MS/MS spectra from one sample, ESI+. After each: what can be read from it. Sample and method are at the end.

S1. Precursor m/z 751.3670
{"m_z": [751.367,589.305,588.302,491.240,490.237,489.235,462.241,461.238,393.186,392.181,374.170,361.194,360.191,342.181,327.174,326.171,293.113,264.142,263.139,262.126,261.123,234.132,233.129,227.101,209.092,197.129,181.098,169.134,167.091,166.087,136.076,120.081], "rel_int": [971,35,98,42,256,999,44,182,31,124,104,60,258,91,94,516,39,144,846,73,580,36,367,35,139,278,72,240,36,267,170,46], "ann": ["C38H51N6O10+ precursor","","","","","","","","","","","","","","","","","","C14H19N2O3+","","","","C13H17N2O2+","","C10H13N2O3+","C10H17N2O2+","C9H13N2O2+","C9H17N2O+","","C9H12NO2+","C8H10NO+","C8H10N+"]}
ID: [M+H]+ of C38H50N6O10; probably CC(C)C(NC(=O)C1CCCN1C(=O)C(N)Cc1ccc(O)cc1)C(=O)NC(CCC(=O)O)C(=O)N1CCCC1C(=O)NC(Cc1ccccc1)C(=O)O or a near isomer. Likely class: Carboxylic acids and derivatives. Confidence 0.78. Observed at 4.6 min.
Structure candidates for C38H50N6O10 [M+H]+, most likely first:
  78% CC(C)C(NC(=O)C1CCCN1C(=O)C(N)Cc1ccc(O)cc1)C(=O)NC(CCC(=O)O)C(=O)N1CCCC1C(=O)NC(Cc1ccccc1)C(=O)O
  22% not listed

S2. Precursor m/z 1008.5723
{"m_z": [1008.572,781.470,780.468,779.465,752.471,751.469,682.401,681.400,680.397,666.377,653.408,652.401,582.333,581.327,569.312,568.314,567.312,549.299,539.320,469.251,468.244,455.282,438.269,410.275,371.192,342.201,339.201,329.179,325.187,311.201,242.147,230.113,226.118,214.156,197.128,169.135], "rel_int": [800,101,373,999,45,102,64,226,562,58,46,109,52,165,31,119,327,40,39,52,175,34,116,51,32,36,174,50,111,33,32,186,142,45,58,43], "ann": ["C46H78N11O14+ precursor","","","","","","","","","","","","","","","","","","","","","","","","","","","","","","","","","C10H20N3O2+","","C9H17N2O+"]}
ID: [M+H]+ of C46H77N11O14; a weak lead is CCC(C)C(NC(=O)C(CCC(=O)O)NC(=O)C(CC(C)C)NC(=O)C(CCC(N)=O)NC(=O)C1CCCN1C(=O)C(N)C(C)C)C(=O)NC(C(=O)N1CCCC1C(=O)NC(CC(N)=O)C(=O)O)C(C)C or something close to it. Confidence 0.63. Observed at 4.7 min.
Structure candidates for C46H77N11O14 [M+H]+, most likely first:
  63% CCC(C)C(NC(=O)C(CCC(=O)O)NC(=O)C(CC(C)C)NC(=O)C(CCC(N)=O)NC(=O)C1CCCN1C(=O)C(N)C(C)C)C(=O)NC(C(=O)N1CCCC1C(=O)NC(CC(N)=O)C(=O)O)C(C)C
  37% not listed

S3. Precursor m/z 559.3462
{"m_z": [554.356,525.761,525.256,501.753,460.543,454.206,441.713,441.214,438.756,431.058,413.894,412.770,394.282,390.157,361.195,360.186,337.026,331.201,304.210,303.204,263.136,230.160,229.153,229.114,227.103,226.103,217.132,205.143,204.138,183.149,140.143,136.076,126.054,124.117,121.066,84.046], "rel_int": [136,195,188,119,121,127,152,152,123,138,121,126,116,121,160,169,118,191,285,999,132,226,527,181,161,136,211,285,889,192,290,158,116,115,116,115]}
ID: By mass alone: 140.143 C9H18N+, 84.046 C4H6NO+. Observed at 5.9 min.

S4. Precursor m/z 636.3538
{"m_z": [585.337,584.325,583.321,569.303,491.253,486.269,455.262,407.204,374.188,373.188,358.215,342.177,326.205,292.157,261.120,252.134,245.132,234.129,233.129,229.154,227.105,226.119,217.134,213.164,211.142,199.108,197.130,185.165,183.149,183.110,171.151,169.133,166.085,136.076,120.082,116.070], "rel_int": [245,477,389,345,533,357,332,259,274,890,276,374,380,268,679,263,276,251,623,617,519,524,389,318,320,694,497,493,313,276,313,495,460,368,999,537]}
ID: By mass alone: 116.070 C5H10NO2+. Observed at 5.5 min.

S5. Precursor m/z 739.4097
{"m_z": [729.484,698.025,657.741,639.063,625.000,567.506,560.980,537.105,499.192,441.291,440.300,439.293,429.128,398.180,371.207,302.136,301.127,282.911,276.144,274.135,273.134,245.134,244.869,230.158,229.195,229.154,215.138,213.131,211.143,206.054,191.005,189.034,184.152,183.151,174.876,87.117], "rel_int": [51,53,57,47,44,47,51,48,45,73,49,50,44,134,55,44,353,48,50,127,237,50,49,92,49,999,46,59,171,63,45,50,47,130,48,45], "ann": ["","","","","","","","","C23H27N6O7+","","","","","","","","","","","","","","","","C17H25+","","","","","","","","","C10H19N2O+","","C6H15+"]}
ID: Ion formula probably C37H55N8O8+. Confidence 0.66. Observed at 6.6 min.

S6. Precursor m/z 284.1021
{"m_z": [238.097,213.064,195.052,186.075,185.070,169.068,168.062,167.061,154.050,140.051], "rel_int": [211,199,43,67,999,38,112,672,32,134], "ann": ["C14H12N3O+ (CH2O2 lost)","C12H9N2O2+ (C3H5NO lost)","","","C11H9N2O+ (C4H5NO2 lost)","","","C11H7N2+ (C4H7NO3 lost)","","C10H6N+ (C5H8N2O3 lost)"]}
ID: Tentatively 2-(9H-pyrido[3,4-b]indole-3-carbonylamino)propanoic acid, CC(NC(=O)c1cc2c(cn1)[nH]c1ccccc12)C(=O)O (C15H13N3O3, [M+H]+). Likely class: Indoles and derivatives. Confidence 0.50. Observed at 6.0 min.
Structure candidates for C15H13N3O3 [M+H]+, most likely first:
  50% 2-(9H-pyrido[3,4-b]indole-3-carbonylamino)propanoic acid, CC(NC(=O)c1cc2c(cn1)[nH]c1ccccc12)C(=O)O
  8% CC(NC(=O)c1nccc2c1[nH]c1ccccc12)C(=O)O (in silico)
  42% not listed

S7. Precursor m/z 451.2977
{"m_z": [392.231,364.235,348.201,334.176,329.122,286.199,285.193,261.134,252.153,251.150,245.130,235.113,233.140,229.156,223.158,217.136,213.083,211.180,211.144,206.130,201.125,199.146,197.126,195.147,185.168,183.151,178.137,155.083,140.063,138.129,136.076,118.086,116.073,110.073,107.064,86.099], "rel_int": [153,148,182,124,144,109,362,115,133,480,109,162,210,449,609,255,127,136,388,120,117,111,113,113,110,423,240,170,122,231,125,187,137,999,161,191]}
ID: By mass alone: 138.129 C9H16N+, 118.086 C5H12NO2+. Observed at 5.3 min.

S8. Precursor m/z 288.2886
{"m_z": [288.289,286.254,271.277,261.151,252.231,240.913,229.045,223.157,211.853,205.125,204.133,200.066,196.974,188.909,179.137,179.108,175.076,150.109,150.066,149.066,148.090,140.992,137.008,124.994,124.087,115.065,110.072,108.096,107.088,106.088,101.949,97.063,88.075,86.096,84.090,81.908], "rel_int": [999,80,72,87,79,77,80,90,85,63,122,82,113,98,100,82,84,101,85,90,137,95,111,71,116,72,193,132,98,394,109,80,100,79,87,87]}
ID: Ion formula probably C17H38NO2+. This scan alone may not settle the call. Observed at 6.6 min.

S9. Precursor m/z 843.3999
{"m_z": [843.400,823.410,822.417,794.419,772.415,771.413,745.385,739.470,635.343,629.152,588.301,583.321,550.296,526.261,458.204,457.302,455.260,453.248,427.257,408.188,366.227,356.208,344.181,342.182,341.159,340.160,314.147,311.174,245.115,229.155,227.103,217.131,215.139,211.145,169.134,155.081], "rel_int": [999,45,56,31,35,95,32,29,34,27,72,72,29,28,57,31,48,66,30,31,37,28,64,38,28,31,30,31,175,102,46,49,59,31,33,50], "ann": ["C41H56N8NaO10+ precursor","","","C40H56N7O10+ (CNNa lost)","","","","","","","","","","","","","","","","","","","","","","","","","","","","","","","C9H17N2O+",""]}
ID: Ion formula probably C41H56N8NaO10+. This ion alone may not settle the call. Confidence 0.73. Observed at 5.7 min.

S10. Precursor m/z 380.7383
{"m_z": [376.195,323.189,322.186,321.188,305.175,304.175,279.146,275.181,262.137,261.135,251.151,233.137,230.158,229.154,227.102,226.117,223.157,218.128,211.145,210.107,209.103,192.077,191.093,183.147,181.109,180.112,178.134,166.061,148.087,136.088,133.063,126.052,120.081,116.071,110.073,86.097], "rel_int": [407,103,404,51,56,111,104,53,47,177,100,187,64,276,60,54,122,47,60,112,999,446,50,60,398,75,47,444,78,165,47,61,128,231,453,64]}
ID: By mass alone: 116.071 C5H10NO2+, 86.097 C5H12N+. Observed at 4.9 min.

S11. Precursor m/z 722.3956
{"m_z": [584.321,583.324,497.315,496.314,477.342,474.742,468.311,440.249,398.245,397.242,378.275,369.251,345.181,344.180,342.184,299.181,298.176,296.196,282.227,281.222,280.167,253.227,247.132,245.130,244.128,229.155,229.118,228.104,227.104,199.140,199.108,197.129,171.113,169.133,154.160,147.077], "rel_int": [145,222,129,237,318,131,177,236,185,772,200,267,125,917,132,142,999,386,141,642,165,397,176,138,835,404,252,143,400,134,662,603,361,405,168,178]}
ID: By mass alone: 154.160 C10H20N+. Observed at 5.5 min.

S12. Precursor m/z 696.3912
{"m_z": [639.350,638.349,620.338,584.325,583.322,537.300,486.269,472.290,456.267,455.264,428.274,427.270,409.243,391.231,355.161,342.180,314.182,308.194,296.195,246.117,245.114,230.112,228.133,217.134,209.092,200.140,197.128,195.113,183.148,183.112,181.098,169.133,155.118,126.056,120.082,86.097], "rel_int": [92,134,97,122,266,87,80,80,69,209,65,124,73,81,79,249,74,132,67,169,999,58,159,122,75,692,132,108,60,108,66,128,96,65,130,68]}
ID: By mass alone: 120.082 C8H10N+, 86.097 C5H12N+. Observed at 5.6 min.

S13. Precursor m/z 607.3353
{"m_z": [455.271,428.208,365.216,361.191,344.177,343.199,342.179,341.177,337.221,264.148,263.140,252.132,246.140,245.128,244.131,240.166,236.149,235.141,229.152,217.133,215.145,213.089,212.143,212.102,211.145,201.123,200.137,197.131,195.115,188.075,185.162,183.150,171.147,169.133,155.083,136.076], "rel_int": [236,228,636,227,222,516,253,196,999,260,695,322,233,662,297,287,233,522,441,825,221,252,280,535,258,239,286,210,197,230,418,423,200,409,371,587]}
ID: Not annotated. Observed at 5.4 min.

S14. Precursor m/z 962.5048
{"m_z": [962.504,927.431,888.475,887.474,794.403,793.400,792.398,741.408,740.401,733.467,717.366,641.332,571.299,570.296,549.276,548.275,542.298,474.242,473.241,472.227,471.227,445.247,415.236,387.239,383.230,327.177,326.173,325.188,322.176,298.176,268.168,245.130,229.155,228.109,227.104,217.135], "rel_int": [671,191,88,83,140,321,790,87,248,71,103,83,91,273,276,999,79,78,156,71,290,84,71,82,73,91,624,80,89,100,191,166,71,98,453,271], "ann": ["C48H68N9O12+ precursor","","","C46H63N8O10+ (C2H5NO2 lost)","","","","","","","","","","","","","","","","","","","","","","","","","","","","C14H17N2O2+","","","","C13H17N2O+"]}
ID: Likely formula C48H67N9O12 ([M+H]+, ion C48H68N9O12+). Likely class: Carboxylic acids and derivatives. Confidence 0.84. Observed at 5.2 min.
Structure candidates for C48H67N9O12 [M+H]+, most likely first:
  14% CC(NC(=O)C(N)C(C)C)C(=O)N1CCCC1C(=O)NC(Cc1ccccc1)C(=O)N1CCCC1C(=O)NC(CCC(=O)O)C(=O)NC(C(=O)NC(Cc1ccccc1)C(=O)NCC(=O)O)C(C)C (in silico)
  86% not listed

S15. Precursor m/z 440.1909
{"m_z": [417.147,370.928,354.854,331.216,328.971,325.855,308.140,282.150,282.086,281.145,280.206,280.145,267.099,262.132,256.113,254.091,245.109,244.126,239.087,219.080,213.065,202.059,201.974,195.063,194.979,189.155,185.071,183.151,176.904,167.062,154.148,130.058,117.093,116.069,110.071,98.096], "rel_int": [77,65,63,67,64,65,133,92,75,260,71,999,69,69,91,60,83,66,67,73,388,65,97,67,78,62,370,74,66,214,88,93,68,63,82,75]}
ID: By mass alone: 117.093 C6H13O2+, 116.069 C5H10NO2+, 98.096 C6H12N+. Observed at 6.2 min.

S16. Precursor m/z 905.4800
{"m_z": [905.478,901.585,807.406,741.402,740.404,736.378,735.374,638.321,571.298,570.295,542.295,527.290,492.255,491.250,473.288,471.226,462.284,428.217,415.237,387.244,327.175,326.172,268.167,265.154,245.166,245.130,244.128,230.158,229.157,227.104,217.134,215.140,199.108,183.152,169.136,169.097], "rel_int": [672,132,116,160,263,210,546,150,132,176,129,148,337,999,123,274,125,140,191,144,157,688,132,359,131,517,216,117,173,647,459,182,159,157,124,132], "ann": ["C46H65N8O11+ precursor","","","","","","","","","","","","","","","","","","","","","","C13H22N3O3+","","C15H21N2O+","C14H17N2O2+","","","C11H21N2O3+","","C13H17N2O+","C10H19N2O3+","","C10H19N2O+","C9H17N2O+","C8H13N2O2+"]}
ID: [M+H]+ of C46H64N8O11; probably CC(NC(=O)C(N)C(C)C)C(=O)N1CCCC1C(=O)NC(Cc1ccccc1)C(=O)N1CCCC1C(=O)NC(CCC(=O)O)C(=O)NC(C(=O)NC(Cc1ccccc1)C(=O)O)C(C)C or a near isomer. Likely class: Carboxylic acids and derivatives. Confidence 0.75. Observed at 5.3 min.
Structure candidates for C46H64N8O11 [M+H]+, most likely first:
  75% CC(NC(=O)C(N)C(C)C)C(=O)N1CCCC1C(=O)NC(Cc1ccccc1)C(=O)N1CCCC1C(=O)NC(CCC(=O)O)C(=O)NC(C(=O)NC(Cc1ccccc1)C(=O)O)C(C)C
  25% not listed

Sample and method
Mass spectrometer: maxis
Preparation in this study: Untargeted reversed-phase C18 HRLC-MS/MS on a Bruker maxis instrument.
Study design: Untargeted metabolomics of two growth media, cation-adjusted Mueller-Hinton broth and RPMI, each with or without Staphylococcus aureus. The design compares culture against medium-only controls in each medium.
Run type: medium control
Medium: CA-MHB
Study: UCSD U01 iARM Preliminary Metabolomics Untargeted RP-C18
Keywords: UCSD U01
